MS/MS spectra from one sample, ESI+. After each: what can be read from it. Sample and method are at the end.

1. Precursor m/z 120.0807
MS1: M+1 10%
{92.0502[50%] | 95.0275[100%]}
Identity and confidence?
Best ion formula, uncertain: C8H10N+. Possibly formed in the source. RT 2.4 min. CE 15.

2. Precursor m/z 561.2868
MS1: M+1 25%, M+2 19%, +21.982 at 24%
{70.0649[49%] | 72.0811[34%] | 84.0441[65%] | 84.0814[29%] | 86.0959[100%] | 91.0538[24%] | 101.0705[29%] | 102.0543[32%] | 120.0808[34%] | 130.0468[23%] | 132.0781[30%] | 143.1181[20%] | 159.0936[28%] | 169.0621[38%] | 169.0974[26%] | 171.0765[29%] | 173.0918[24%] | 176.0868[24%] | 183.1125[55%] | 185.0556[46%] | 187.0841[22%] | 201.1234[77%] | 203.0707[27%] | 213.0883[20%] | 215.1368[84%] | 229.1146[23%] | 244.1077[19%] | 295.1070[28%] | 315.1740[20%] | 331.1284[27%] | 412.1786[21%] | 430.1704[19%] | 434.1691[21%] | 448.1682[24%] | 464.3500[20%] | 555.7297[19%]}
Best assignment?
Not annotated. RT 2.2 min. CE 15.

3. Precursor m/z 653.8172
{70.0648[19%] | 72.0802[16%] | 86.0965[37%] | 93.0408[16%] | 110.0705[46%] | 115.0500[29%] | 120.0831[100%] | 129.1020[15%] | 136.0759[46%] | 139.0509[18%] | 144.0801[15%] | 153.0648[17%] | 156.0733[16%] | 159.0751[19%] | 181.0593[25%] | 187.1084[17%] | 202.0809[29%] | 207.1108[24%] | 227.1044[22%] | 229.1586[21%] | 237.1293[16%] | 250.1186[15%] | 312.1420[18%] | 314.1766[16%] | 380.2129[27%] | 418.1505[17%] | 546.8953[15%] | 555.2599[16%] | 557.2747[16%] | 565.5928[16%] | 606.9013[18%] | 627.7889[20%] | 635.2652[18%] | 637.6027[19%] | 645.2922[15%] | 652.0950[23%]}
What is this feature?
Not annotated. The spectrum may be mixed. RT 2.3 min. CE 15.

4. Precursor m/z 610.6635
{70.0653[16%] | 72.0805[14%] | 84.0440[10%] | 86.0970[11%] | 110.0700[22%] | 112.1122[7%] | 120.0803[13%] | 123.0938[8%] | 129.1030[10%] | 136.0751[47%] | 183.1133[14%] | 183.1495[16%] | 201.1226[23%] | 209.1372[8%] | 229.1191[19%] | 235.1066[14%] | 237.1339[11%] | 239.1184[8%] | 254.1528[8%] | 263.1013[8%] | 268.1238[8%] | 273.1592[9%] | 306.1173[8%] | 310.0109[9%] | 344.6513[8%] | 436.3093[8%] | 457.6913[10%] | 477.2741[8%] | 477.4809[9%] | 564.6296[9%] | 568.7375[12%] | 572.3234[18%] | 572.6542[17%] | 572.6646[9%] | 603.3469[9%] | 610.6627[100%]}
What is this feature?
Unassigned. The spectrum may be mixed. RT 2.2 min. CE 15.

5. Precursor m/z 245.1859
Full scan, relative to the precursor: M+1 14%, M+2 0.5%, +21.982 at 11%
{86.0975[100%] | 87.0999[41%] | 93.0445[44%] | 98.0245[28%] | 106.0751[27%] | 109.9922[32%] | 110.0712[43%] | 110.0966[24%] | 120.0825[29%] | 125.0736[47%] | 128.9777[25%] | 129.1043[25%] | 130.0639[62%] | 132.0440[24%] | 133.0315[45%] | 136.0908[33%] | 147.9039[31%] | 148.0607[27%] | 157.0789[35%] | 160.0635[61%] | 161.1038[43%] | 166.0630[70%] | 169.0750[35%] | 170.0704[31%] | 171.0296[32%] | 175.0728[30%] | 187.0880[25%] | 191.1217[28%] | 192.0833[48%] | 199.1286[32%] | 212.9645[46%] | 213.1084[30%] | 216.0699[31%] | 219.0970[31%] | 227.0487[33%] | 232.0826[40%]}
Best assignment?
Best ion formula, uncertain: C12H25N2O3+. The call may need more than this one scan. Some main peaks are unassigned, so the spectrum may be mixed. RT 2.2 min. CE 15.

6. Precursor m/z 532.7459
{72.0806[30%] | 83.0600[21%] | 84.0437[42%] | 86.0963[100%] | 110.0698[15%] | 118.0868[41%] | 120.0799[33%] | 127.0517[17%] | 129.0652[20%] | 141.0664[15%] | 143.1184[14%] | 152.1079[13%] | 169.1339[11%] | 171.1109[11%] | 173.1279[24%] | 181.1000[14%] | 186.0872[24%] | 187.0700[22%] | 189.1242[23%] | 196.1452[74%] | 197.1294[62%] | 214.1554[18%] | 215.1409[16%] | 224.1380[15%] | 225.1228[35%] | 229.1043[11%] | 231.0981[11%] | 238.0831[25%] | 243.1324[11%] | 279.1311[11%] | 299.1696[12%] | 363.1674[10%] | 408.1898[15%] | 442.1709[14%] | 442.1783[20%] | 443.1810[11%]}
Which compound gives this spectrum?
Unknown. The spectrum may be mixed. RT 2.3 min. CE 15.

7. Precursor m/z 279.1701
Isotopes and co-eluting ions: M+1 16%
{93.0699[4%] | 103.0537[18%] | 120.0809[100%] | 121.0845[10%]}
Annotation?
Best ion formula, uncertain: C15H23N2O3+. The call may need more than this one scan. Estimated probability 0.83. RT 2.4 min. CE 15.
Peak assignments: 120.0809: C8H10N+; 103.0537: C8H7+; 93.0699: C7H9+

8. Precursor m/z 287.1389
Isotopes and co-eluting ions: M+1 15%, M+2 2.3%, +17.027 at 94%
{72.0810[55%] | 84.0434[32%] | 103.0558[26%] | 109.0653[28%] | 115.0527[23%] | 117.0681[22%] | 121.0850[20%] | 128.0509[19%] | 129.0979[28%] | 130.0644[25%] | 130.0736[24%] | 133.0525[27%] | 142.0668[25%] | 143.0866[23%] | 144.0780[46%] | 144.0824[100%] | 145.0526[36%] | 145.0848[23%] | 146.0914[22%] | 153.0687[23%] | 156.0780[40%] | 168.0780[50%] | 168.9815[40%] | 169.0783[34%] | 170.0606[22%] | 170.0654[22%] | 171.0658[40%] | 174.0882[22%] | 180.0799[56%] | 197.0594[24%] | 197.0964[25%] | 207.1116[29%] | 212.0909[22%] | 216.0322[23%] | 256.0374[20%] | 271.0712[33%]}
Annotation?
Best ion formula, uncertain: C16H19N2O3+. RT 2.2 min. CE 15.

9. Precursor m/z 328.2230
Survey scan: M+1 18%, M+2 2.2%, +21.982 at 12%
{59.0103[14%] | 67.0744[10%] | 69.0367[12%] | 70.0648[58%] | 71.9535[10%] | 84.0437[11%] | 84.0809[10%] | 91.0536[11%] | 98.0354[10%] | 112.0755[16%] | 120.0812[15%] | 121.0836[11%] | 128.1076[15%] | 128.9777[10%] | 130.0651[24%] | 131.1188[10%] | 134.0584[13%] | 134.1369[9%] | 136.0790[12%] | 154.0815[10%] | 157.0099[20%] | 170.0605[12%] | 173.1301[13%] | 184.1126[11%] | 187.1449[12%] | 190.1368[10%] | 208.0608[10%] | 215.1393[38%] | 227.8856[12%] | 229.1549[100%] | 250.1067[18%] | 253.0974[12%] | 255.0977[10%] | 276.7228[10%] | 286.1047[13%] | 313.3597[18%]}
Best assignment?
Best ion formula, uncertain: C16H30N3O4+. Estimated probability 0.58. RT 2.2 min. CE 15.
Peak assignments: 229.1549: C11H21N2O3+ (loss of C5H9NO); 215.1393: C10H19N2O3+; 187.1449: C9H19N2O2+; 184.1126: C13H14N+; 173.1301: C8H17N2O2+; 170.0605: C11H8NO+; 154.0815: C3H12N3O4+; 131.1188: C6H15N2O+; 130.0651: C9H8N+; 128.1076: C7H14NO+; 120.0812: C8H10N+; 112.0755: C6H10NO+; 98.0354: C3H4N3O+; 91.0536: C7H7+; 84.0809: C5H10N+; 84.0437: C4H6NO+; 70.0648: C4H8N+
Chance of each structure for C16H29N3O4 [M+H]+: Diprotin B, CC(C)CC(NC(=O)C1CCCN1C(=O)C(N)C(C)C)C(=O)O, p=0.38; CCC(C)C(NC(=O)C1CCCN1C(=O)C(N)C(C)C)C(=O)O, p=0.03; not listed, p=0.59

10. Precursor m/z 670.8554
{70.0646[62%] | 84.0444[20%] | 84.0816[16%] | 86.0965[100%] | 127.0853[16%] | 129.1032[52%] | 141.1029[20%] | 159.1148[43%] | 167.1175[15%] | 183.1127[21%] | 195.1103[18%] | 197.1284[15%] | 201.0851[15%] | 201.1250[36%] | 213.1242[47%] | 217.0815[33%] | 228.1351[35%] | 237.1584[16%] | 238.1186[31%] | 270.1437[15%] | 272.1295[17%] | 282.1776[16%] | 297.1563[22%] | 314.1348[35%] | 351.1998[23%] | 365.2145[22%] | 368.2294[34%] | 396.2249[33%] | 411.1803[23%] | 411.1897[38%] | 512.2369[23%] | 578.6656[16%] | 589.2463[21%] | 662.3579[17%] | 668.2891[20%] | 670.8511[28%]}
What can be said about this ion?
No annotation. The spectrum may be mixed. RT 2.4 min. CE 15.

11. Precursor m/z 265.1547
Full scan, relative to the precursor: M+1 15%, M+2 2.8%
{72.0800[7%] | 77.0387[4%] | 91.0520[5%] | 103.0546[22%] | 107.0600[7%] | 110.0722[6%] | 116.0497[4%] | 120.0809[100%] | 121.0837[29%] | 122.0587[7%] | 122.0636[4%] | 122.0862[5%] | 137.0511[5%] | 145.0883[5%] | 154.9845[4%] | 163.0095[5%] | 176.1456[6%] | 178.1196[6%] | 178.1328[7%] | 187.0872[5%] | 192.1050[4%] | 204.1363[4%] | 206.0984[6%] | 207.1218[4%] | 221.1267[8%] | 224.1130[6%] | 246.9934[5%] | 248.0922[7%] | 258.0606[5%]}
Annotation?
Likely formula C14H20N2O3 ([M+H]+, ion C14H21N2O3+). Estimated probability 0.70. RT 2.1 min. CE 15.
Peak assignments: 221.1267: C12H17N2O2+ (loss of C2H4O); 187.0872: C11H11N2O+ (loss of C3H10O2); 122.0587: C7H8NO+; 120.0809: C8H10N+; 116.0497: C8H6N+; 107.0600: C6H7N2+; 103.0546: C8H7+; 77.0387: C6H5+; 72.0800: C4H10N+
Chance of each structure for C14H20N2O3 [M+H]+: Phenylalanylvaline, CC(C)C(NC(=O)C(N)Cc1ccccc1)C(=O)O, p=0.15; not listed, p=0.85

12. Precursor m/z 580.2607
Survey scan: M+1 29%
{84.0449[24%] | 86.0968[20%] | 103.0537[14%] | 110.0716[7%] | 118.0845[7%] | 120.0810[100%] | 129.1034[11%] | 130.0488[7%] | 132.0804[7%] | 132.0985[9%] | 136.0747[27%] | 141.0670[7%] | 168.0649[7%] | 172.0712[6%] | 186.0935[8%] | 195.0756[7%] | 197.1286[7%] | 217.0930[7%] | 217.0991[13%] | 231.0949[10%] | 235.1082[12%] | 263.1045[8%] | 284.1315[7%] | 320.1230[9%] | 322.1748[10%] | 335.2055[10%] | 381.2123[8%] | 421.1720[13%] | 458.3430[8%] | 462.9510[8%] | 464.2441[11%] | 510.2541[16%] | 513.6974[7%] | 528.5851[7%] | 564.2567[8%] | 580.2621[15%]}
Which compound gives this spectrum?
Unknown. RT 2.4 min. CE 15.

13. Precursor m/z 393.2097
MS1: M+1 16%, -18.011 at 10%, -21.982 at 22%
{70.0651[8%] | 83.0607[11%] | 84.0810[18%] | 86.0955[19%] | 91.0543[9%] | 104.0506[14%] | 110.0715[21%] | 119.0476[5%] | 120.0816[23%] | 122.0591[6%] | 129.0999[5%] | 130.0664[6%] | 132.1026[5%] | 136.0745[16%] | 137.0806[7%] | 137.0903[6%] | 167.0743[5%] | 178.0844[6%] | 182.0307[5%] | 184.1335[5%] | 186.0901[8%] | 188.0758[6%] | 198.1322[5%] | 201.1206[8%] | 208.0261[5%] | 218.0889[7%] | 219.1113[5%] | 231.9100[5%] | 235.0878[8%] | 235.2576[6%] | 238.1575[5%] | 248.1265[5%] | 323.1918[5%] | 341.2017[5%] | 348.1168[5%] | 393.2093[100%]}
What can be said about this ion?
Unassigned. RT 2.3 min. CE 15.

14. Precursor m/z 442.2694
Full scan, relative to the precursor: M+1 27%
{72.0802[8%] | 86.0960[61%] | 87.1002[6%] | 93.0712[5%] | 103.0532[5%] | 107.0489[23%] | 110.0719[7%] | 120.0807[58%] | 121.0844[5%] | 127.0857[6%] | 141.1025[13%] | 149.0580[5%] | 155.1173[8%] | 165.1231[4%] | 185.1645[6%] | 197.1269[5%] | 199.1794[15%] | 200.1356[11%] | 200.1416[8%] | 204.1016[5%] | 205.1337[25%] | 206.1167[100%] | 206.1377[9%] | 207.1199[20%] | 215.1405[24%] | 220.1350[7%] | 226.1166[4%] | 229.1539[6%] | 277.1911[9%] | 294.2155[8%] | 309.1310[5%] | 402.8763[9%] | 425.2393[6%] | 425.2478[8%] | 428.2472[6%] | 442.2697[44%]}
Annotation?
Tentative formulas, best first: C25H36N3O4+ (89% of fragment height); C22H40N3O4S+ (96% of fragment height). If right, neutral C25H35N3O4, [M+H]+. Under C25H36N3O4+: fragments: 294.2155 C16H28N3O2+, 277.1911 C16H25N2O2+, 229.1539 C11H21N2O3+, 220.1350 C13H18NO2+, 215.1405 C10H19N2O3+, 206.1167 C12H16NO2+, 205.1337 C12H17N2O+, 204.1016 C12H14NO2+, 199.1794 C11H23N2O+, 197.1269 C10H17N2O2+, 185.1645 C10H21N2O+, 165.1231 C6H17N2O3+, 155.1173 C8H15N2O+, 141.1025 C7H13N2O+, 127.0857 C6H11N2O+, 120.0807 C8H10N+, 110.0719 C5H8N3+, 107.0489 C7H7O+, 103.0532 C8H7+, 93.0712 C7H9+, 86.0960 C5H12N+, 72.0802 C4H10N+. RT 2.3 min. CE 15.

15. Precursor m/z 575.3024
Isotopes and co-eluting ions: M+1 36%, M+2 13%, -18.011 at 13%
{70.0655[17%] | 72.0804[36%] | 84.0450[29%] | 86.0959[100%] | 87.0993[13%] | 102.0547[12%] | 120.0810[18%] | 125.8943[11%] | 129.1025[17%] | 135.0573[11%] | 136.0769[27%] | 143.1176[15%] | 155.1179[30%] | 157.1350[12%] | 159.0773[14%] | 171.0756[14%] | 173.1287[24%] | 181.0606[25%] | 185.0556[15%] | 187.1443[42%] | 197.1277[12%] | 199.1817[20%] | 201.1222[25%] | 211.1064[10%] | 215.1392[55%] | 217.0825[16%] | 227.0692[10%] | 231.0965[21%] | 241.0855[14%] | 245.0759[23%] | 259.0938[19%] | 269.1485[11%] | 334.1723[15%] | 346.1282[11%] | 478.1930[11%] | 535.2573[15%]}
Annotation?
Unassigned. RT 2.3 min. CE 15.

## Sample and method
Acquired on: Waters SYNAPT G2-S
